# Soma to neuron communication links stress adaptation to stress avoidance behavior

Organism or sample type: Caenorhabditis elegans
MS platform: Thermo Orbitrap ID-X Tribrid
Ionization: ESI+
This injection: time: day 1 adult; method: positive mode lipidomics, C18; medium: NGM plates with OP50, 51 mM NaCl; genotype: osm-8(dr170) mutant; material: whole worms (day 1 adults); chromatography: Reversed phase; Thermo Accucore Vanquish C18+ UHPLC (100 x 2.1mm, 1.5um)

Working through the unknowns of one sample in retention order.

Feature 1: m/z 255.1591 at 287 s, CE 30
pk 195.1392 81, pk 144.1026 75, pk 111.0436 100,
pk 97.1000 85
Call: Best ion formula, uncertain: C14H23O4+. This scan alone may not settle the call. The spectrum may be mixed.

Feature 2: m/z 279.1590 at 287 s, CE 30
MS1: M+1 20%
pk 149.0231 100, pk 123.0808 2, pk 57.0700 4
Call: Ion C16H23O4+, likely [M+H]+ of C16H22O4; structure open. Likely class: Benzene and substituted derivatives. Confidence 0.73.
Fragment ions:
m/z 149.0231 C8H5O3+
Structure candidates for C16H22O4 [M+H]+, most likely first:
Dibutyl phthalate, CCCCOC(=O)c1ccccc1C(=O)OCCCC, p=32%
Diisobutyl phthalate, CC(C)COC(=O)c1ccccc1C(=O)OCC(C)C, p=5%
Octyl hydrogen phthalate, CCCCCCCCOC(=O)c1ccccc1C(=O)O, p=3%
something else, p=60%

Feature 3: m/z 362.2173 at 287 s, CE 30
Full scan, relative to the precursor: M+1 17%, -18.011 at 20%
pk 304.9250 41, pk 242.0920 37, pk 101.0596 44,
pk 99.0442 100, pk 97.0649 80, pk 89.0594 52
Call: Ion formula C17H32NO7+; adduct and structure open. This scan alone may not settle the call. Confidence 0.92.
Fragment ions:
m/z 89.0594 C4H9O2+
m/z 97.0649 C6H9O+
m/z 99.0442 C5H7O2+
m/z 101.0596 C5H9O2+
Structure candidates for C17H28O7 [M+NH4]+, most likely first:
[6-oxo-6-(2-prop-2-enoyloxyethoxy)hexyl] 6-hydroxyhexanoate, C=CC(=O)OCCOC(=O)CCCCCOC(=O)CCCCCO, p=22%
something else, p=78%

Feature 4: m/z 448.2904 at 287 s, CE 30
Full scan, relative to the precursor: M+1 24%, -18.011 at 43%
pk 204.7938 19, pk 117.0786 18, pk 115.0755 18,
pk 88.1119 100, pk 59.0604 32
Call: Small ions: 115.0755 C6H11O2+, 88.1119 C5H14N+, 59.0604 C2H7N2+. Formula: undetermined. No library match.

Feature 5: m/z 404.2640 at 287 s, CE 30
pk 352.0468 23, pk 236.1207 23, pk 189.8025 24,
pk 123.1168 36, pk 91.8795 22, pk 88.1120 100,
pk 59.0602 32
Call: Best ion formula, uncertain: C20H38NO7+. This scan alone may not settle the call. Confidence 0.88. The spectrum may be mixed.
Fragment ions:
m/z 88.1120 C5H14N+
m/z 123.1168 C9H15+

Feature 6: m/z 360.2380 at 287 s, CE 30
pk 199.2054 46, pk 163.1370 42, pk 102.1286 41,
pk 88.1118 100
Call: Best ion formula, uncertain: C18H34NO6+. This scan alone may not settle the call. Confidence 0.88. The spectrum may be mixed.
Fragment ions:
m/z 88.1118 C5H14N+
m/z 199.2054 C13H27O+

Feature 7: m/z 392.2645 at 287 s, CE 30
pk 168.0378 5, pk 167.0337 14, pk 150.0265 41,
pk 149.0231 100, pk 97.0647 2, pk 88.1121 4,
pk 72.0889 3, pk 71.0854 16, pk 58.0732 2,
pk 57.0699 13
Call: Best ion formula, uncertain: C19H38NO7+. This ion alone may not settle the call. Confidence 0.71. The spectrum may be mixed.
Fragment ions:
m/z 57.0699 C4H9+
m/z 71.0854 C5H11+
m/z 88.1121 C5H14N+
m/z 149.0231 C8H5O3+
m/z 167.0337 C8H7O4+

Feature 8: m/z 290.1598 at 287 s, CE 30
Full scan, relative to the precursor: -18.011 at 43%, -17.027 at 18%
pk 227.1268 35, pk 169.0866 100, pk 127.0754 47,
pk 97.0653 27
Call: Ion C13H24NO6+, likely [M+NH4]+ of C13H20O6; structure open. This scan alone may not settle the call. Confidence 0.79.
Fragment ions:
m/z 97.0653 C6H9O+
m/z 127.0754 C7H11O2+
m/z 169.0866 C9H13O3+
m/z 227.1268 C12H19O4+ loss of CH5NO2

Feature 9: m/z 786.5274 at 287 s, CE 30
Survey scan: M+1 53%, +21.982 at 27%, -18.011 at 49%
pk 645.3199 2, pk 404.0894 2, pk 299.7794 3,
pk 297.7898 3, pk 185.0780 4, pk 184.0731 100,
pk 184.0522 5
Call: Best ion formula, uncertain: C42H77NO10P+. Confidence 0.66.
Fragment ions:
m/z 184.0731 C5H15NO4P+

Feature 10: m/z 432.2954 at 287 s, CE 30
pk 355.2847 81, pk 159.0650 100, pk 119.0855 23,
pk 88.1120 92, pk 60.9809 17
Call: Best ion formula, uncertain: C22H42NO7+. This scan alone may not settle the call. Confidence 0.84. The spectrum may be mixed.
Fragment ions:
m/z 88.1120 C5H14N+
m/z 119.0855 C9H11+
m/z 159.0650 C7H11O4+
m/z 355.2847 C21H39O4+ loss of CH3NO3

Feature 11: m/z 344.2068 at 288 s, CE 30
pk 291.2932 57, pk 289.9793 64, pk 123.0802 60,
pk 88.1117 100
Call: Best ion formula, uncertain: C17H30NO6+. This scan alone may not settle the call. Confidence 0.76. The spectrum may be mixed.
Fragment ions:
m/z 88.1117 C5H14N+
m/z 123.0802 C8H11O+

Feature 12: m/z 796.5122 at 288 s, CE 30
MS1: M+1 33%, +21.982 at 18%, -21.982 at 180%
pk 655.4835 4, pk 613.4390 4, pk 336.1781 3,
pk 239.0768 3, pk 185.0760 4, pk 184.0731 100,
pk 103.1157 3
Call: Likely the lipid PS 37:5 (C43H74NO10P, [M+H]+). Confidence 0.77.
Fragment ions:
m/z 184.0731 C5H15NO4P+
m/z 655.4835 C41H68O4P+

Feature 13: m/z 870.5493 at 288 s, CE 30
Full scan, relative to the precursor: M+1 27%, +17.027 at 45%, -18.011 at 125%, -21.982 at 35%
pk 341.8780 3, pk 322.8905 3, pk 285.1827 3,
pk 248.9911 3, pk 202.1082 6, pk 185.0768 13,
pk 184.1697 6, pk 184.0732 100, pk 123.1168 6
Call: Best ion formula, uncertain: C46H81NO12P+. This scan alone may not settle the call. Confidence 0.81.
Fragment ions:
m/z 123.1168 C9H15+
m/z 184.0732 C5H15NO4P+
m/z 184.1697 C11H22NO+

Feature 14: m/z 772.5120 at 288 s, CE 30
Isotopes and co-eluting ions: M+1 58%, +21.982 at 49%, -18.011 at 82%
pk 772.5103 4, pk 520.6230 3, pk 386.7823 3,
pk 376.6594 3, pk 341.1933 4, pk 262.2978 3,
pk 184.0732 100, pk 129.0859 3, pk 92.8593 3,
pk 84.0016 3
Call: Tentatively the lipid PS 35:3 (C41H74NO10P, [M+H]+). Confidence 0.69.
Fragment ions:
m/z 184.0732 C5H15NO4P+
m/z 772.5103 C41H75NO10P+ (precursor)

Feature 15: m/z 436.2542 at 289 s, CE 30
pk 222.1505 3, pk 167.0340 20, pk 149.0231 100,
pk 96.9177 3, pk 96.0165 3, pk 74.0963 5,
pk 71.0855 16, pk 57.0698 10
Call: Small ions: 71.0855 C5H11+, 57.0698 C4H9+. Formula: undetermined. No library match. The spectrum may be mixed.

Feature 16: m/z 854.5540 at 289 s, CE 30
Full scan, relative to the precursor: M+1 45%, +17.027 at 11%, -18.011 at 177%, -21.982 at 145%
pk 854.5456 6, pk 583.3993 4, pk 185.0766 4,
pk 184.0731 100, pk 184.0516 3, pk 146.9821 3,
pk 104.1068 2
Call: Best ion formula, uncertain: C46H81NO11P+. Confidence 0.72.
Fragment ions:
m/z 184.0731 C5H15NO4P+
m/z 854.5456 C46H81NO11P+ (precursor)

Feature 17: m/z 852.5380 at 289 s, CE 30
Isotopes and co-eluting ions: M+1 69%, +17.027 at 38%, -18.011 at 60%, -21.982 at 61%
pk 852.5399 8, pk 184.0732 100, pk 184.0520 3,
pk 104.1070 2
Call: Best ion formula, uncertain: C46H79NO11P+. Likely class: Glycerophospholipids. Confidence 0.81.
Fragment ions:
m/z 184.0732 C5H15NO4P+
m/z 852.5399 C46H79NO11P+ (precursor)

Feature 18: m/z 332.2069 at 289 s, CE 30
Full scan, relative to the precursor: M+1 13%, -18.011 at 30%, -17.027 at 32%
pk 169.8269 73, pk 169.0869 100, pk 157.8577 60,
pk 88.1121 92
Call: Best ion formula, uncertain: C16H30NO6+. This ion alone may not settle the call.

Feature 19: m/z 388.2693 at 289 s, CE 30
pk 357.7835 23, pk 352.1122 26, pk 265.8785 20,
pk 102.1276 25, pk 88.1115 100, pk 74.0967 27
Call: Candidate ion formulas, none certain: C20H38NO6+ (score 0.68, explains 58%). Under C20H38NO6+: peaks explained: 102.1276 C6H16N+, 88.1115 C5H14N+, 74.0967 C4H12N+. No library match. The spectrum may be mixed.
